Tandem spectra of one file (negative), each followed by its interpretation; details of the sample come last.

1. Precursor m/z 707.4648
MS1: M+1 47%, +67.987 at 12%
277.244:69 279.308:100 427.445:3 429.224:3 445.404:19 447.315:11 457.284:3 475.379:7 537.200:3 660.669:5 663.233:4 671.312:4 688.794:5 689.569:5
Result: Ion formula probably C40H68O8P-. A better scan would help confirm this. tR 5434 s. CE 35.

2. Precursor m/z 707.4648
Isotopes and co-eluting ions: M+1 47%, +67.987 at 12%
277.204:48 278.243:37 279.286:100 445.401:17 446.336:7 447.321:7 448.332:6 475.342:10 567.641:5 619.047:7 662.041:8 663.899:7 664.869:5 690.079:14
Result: Ion formula probably C40H68O8P-. A better scan would help confirm this. Some main peaks are unassigned, so the spectrum may be mixed. tR 5434 s. CE 35.

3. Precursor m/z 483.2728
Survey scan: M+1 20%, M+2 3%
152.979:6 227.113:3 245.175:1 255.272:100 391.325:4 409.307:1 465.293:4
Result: Ion formula probably C22H44O9P-. A better scan would help confirm this. Some main peaks are unassigned, so the spectrum may be mixed. tR 5436 s. CE 35.

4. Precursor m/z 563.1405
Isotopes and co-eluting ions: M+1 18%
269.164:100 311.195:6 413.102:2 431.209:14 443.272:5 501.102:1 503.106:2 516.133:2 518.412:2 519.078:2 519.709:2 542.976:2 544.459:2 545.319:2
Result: The ion is C26H27O14-. A better scan would help confirm this. Some main peaks are unassigned, so the spectrum may be mixed. tR 5438 s. CE 35.

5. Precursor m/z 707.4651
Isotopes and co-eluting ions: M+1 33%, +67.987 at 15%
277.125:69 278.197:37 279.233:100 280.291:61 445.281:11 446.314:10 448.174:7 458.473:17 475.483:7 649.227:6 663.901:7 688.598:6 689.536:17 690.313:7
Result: Tentatively CCC=CCC=CCC=CCCCCCCCC(=O)OC(COC(=O)CCCCCCCC=CCC=CCCCCC)COP(=O)(O)OC or a related isomer (C40H69O8P, [M-H]-). (p = 0.57). tR 5441 s. CE 35.
Annotated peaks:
- 279.233 C18H31O2-
- 277.125 C19H17O2-

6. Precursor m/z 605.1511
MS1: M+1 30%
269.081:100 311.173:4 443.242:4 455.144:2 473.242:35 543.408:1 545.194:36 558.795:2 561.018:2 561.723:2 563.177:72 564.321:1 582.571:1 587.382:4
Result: Ion formula probably C28H29O15-. A better scan would help confirm this. Some main peaks are unassigned, so the spectrum may be mixed. tR 5445 s. CE 35.

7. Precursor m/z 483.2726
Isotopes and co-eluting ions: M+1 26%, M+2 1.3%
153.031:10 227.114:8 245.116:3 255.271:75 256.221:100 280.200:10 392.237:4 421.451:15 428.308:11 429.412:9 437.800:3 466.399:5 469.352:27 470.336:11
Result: Ion formula probably C22H44O9P-. A better scan would help confirm this. tR 5446 s. CE 35.

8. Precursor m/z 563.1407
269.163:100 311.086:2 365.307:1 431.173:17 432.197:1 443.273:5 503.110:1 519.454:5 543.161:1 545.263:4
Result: Ion formula probably C26H27O14-. A better scan would help confirm this. Some main peaks are unassigned, so the spectrum may be mixed. The spectrum may be mixed. tR 5446 s. CE 35.

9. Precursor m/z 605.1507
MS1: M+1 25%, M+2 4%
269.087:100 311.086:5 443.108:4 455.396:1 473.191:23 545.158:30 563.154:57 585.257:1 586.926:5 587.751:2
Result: Ion formula probably C28H29O15-. A better scan would help confirm this. Some main peaks are unassigned, so the spectrum may be mixed. tR 5448 s. CE 35.

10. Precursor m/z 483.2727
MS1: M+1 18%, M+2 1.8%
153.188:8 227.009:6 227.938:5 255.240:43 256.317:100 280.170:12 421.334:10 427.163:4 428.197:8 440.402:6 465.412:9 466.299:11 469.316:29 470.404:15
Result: Ion formula probably C22H44O9P-. A better scan would help confirm this. Some main peaks are unassigned, so the spectrum may be mixed. tR 5449 s. CE 35.

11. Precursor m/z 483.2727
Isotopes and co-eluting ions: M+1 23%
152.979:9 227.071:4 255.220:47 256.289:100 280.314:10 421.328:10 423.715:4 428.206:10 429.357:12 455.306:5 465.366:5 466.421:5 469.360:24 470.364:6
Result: Ion formula probably C22H44O9P-. A better scan would help confirm this. Some main peaks are unassigned, so the spectrum may be mixed. tR 5451 s. CE 35.

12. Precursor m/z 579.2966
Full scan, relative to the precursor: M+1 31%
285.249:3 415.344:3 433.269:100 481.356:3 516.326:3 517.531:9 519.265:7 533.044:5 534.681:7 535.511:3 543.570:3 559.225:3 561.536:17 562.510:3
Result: Candidate ion formulas, none certain: C33H41F2N4OS- (40% of fragment height). tR 5452 s. CE 35.

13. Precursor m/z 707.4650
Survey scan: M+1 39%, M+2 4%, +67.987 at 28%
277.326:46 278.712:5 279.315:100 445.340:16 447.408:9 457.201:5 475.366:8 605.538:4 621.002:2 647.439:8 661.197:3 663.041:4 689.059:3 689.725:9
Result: Ion formula probably C38H69NaO8P-. Another ion of the same compound would help confirm this. Some main peaks are unassigned, so the spectrum may be mixed. tR 5454 s. CE 35.

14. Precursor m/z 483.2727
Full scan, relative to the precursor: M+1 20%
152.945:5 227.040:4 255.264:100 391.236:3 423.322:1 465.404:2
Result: Ion formula probably C22H44O9P-. Some main peaks are unassigned, so the spectrum may be mixed. tR 5459 s. CE 35.

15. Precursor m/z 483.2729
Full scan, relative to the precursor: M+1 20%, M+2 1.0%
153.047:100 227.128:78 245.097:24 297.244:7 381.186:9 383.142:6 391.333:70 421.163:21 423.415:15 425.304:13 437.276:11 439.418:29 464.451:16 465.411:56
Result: Ion formula probably C22H44O9P-. Some main peaks are unassigned, so the spectrum may be mixed. tR 5465 s. CE 35.

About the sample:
Listed for the study as a whole: Petroselinum crispum, blank sample
Acquired on: LTQ-FT (Thermo Fisher Scientific)
Run details: cultivar: Paramount; treatment: greenhouse grown; organism: Petroselinum crispum; tissue: shoot
Title: LC-MS analysis of parsley
Accession: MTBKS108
